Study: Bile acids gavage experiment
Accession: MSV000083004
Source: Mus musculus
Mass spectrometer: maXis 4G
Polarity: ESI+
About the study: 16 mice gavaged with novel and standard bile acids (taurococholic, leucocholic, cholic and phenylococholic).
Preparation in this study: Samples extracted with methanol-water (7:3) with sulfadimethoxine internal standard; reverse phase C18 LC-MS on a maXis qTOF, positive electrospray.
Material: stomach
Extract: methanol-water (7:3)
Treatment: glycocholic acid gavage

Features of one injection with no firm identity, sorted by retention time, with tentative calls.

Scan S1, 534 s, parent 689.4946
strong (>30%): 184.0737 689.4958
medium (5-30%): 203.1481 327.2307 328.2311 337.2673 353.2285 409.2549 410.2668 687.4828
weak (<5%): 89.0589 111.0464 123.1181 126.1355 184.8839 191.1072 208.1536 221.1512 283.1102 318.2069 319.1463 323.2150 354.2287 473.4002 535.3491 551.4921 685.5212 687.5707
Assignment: Small ions: 123.1181 C9H15+, 89.0589 C4H9O2+.

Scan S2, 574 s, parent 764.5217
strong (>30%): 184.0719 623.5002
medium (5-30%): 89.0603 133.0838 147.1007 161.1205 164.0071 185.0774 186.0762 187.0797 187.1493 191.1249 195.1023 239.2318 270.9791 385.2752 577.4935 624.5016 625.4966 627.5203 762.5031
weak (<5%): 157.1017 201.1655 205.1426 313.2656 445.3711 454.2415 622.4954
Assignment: Tentative composition C43H75NO8P+.

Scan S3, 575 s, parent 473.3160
strong (>30%): 249.0683 [C13H14O3P+] 305.1282 361.1910 [C21H30O3P+]
medium (5-30%): 135.0041 306.1294 362.1907 417.2601 418.2613
Assignment: Tentative composition C29H46O3P+. This ion alone may not settle the call. Estimated probability 0.70.

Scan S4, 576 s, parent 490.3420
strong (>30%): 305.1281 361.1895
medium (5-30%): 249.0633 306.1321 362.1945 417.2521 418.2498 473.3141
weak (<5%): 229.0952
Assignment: Tentative composition C29H49NO3P+. A better scan would help confirm this.

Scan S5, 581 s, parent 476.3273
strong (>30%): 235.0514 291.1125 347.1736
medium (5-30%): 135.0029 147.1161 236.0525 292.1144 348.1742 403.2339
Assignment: Composition C28H47NO3P+; not identified further. A better scan would help confirm this.

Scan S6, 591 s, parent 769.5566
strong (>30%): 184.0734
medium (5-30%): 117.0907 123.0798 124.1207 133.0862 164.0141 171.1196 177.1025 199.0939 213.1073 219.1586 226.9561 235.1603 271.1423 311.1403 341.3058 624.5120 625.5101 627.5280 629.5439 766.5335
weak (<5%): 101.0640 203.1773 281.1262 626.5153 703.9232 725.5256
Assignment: Tentative composition C43H79NO8P+. What was isolated is the M+1 isotope of that ion. Estimated probability 0.59.

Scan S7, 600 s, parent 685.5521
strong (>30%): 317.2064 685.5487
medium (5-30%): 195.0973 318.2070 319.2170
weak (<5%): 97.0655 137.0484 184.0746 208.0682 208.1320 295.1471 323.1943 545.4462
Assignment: Tentative composition C45H74NaO3+. A better scan would help confirm this.

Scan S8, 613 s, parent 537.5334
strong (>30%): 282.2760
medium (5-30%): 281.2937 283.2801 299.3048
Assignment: Composition C34H69N2O2+; not identified further. A better scan would help confirm this. Some main peaks are unassigned, so the spectrum may be mixed.
